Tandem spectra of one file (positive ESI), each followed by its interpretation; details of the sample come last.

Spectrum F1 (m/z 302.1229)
140.0705 100 C7H10NO2+ (C6H10O5 lost) | 182.0811 61 C9H12NO3+ (C4H8O4 lost) | 85.0286 38 C4H5O2+ | 97.0287 24 C5H5O2+ | 95.0500 22 C6H7O+ | 112.0770 19 | 141.0758 15 | 127.0401 12 | 206.0846 8 | 261.0601 8 | 84.9604 7 | 185.0941 7 | 286.1420 6 | 237.0100 5 | 183.0866 5 | 113.9651 4 | 137.1324 4 C10H17+ (C3H3NO7 lost) | 248.0956 4 | 237.9103 4 | 207.0701 4 | 216.0908 4 | 163.0402 4 | 121.0663 3
What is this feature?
Likely formula C13H19NO7 ([M+H]+, ion C13H20NO7+). Elutes at 1.1 min.
Candidates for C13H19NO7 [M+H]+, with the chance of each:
CCC1=C(C)C(=O)N(C2OC(CO)C(O)C(O)C2O)C1=O, p=0.39
not listed, p=0.61

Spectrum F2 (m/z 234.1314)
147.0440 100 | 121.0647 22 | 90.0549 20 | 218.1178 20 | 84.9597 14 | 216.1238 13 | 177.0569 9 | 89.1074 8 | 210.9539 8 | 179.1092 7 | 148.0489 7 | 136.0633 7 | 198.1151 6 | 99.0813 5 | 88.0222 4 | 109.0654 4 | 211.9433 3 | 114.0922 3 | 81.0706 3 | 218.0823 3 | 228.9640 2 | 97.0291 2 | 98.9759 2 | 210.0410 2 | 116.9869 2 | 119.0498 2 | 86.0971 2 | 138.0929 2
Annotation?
Small ions: 89.1074 C4H13N2+. Elutes at 1.3 min.

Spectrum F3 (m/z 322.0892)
144.0808 100 C10H10N+ (C3H7NaO7 lost) | 185.0420 40 C6H10NaO5+ (C7H7NO2 lost) | 322.0895 38 precursor | 160.0368 35 C7H7NNaO2+ (C6H10O5 lost) | 305.1488 26 | 185.1071 20 | 276.1224 17 | 288.1226 14 | 202.0498 10 C11H8NO3+ (C2H9NaO4 lost) | 130.0513 10 | 174.0785 10 | 143.0329 7 C6H7O4+ (C7H10NNaO3 lost) | 145.0857 3 | 84.0449 3 | 156.0825 3 | 263.0096 2 | 127.0771 2 | 84.0814 2 | 186.0478 2 | 185.8428 2 | 261.7961 2 | 133.0295 2 | 85.0291 2 | 81.0710 2
Which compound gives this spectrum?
Likely formula C13H17NO7 ([M+Na]+, ion C13H17NNaO7+). A better scan would help confirm this. Elutes at 1.3 min.
Candidates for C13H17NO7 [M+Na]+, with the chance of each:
anthraniloyl-O-glucose, Nc1ccccc1C(=O)OC1OC(CO)C(O)C(O)C1O, p=0.32
O=C(O)c1ccccc1NC1OC(CO)C(O)C(O)C1O, p=0.07
not listed, p=0.61

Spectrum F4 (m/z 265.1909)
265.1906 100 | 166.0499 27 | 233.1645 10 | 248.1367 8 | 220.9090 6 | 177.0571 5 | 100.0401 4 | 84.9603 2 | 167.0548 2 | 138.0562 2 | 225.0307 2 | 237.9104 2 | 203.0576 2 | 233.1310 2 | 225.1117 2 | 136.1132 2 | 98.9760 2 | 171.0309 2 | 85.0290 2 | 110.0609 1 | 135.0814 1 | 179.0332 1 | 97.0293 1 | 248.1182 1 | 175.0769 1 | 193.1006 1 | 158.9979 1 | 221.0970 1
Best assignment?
Best ion formula, uncertain: C15H25N2O2+. A better scan would help confirm this. Elutes at 1.4 min.

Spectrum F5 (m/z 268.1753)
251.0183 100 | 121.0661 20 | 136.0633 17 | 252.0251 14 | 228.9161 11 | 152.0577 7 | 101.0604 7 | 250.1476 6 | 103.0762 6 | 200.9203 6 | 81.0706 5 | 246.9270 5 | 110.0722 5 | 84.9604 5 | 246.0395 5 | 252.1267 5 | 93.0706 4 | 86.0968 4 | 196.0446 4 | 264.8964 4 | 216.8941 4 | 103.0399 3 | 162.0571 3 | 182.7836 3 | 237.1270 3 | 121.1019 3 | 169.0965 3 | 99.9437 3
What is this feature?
Best ion formula, uncertain: C11H26NO6+. This spectrum alone may not be enough to confirm it. Some main peaks are unassigned, so the spectrum may be mixed. Elutes at 1.4 min.

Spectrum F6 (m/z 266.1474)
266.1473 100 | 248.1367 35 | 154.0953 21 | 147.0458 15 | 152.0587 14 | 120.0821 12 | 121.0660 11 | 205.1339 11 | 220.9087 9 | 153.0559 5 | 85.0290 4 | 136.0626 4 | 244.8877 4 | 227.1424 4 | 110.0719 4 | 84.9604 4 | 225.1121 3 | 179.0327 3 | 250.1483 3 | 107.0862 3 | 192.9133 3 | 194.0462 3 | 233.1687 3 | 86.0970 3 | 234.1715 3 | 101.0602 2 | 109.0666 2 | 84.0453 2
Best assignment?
Precursor loses H2O to 248.1367. Small ions: 107.0862 C8H11+, 101.0602 C5H9O2+, 86.0970 C5H12N+, 85.0290 C4H5O2+, 84.0453 C4H6NO+. Elutes at 1.5 min.

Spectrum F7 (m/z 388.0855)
163.0389 100 C9H7O3+ | 210.0396 14 C9H8NO5+ (C6H10O6 lost) | 164.0424 12 | 140.0691 8 | 182.0450 7 C8H8NO4+ | 145.0284 6 C9H5O2+ | 135.0438 5 C8H7O2+ | 138.0548 4 C7H8NO2+ | 237.0316 3 | 150.0198 1 | 86.0969 1 | 117.0341 1 | 135.0359 1 | 85.0293 1 | 209.1407 1
What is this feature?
Likely formula C15H17NO11 ([M+H]+, ion C15H18NO11+). Elutes at 1.5 min.
Candidates, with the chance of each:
O=C(C=Cc1ccc(O)c(O)c1)OC(C(=O)O)C(O)C(O)C(O)C(=O)NO as [M+H]+ (in silico), p=0.07
2-O-Caffeoylhydroxycitric acid, O=C(O)CC(O)(C(=O)O)C(OC(=O)C=Cc1ccc(O)c(O)c1)C(=O)O as [M+NH4]+, p=0.05
not listed, p=0.88

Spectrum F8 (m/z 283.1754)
89.0597 100 C4H9O2+ (piece *CCOCCO) | 121.0648 84 C8H9O+ (C4H18O6 lost) | 105.0699 66 C8H9+ (C4H18O7 lost) | 133.0858 47 C6H13O3+ (piece *CCOCCOCCO) | 224.1282 37 | 165.1021 37 | 266.1426 13 | 105.0557 11 | 177.1142 11 | 283.1777 11 precursor | 239.1521 10 | 206.1197 8 | 85.0291 5 C4H5O2+ (C8H22O5 lost) | 164.1083 5 | 84.9601 4 | 90.0635 4 | 132.0820 4 | 182.0290 3 | 122.0973 3 | 150.0195 3 | 163.0398 3 | 134.0972 3 | 127.0401 3 | 260.9339 3 | 274.8869 3 | 198.0886 2 | 122.0691 2 | 239.1130 2
What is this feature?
Likely Hexaethylene glycol, OCCOCCOCCOCCOCCOCCO (C12H26O7, [M+H]+). Elutes at 1.5 min.
Candidates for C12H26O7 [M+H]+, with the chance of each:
Hexaethylene glycol, OCCOCCOCCOCCOCCOCCO, p=0.78
not listed, p=0.22

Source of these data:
Source: Zea mays
MS platform: Q-Exactive
Preparation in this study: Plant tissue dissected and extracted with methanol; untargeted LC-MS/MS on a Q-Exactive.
Material: corn plant tissue
Extract: methanol
Treatment: untreated control
Title: Corn-Bacillus Interaction V
Keywords: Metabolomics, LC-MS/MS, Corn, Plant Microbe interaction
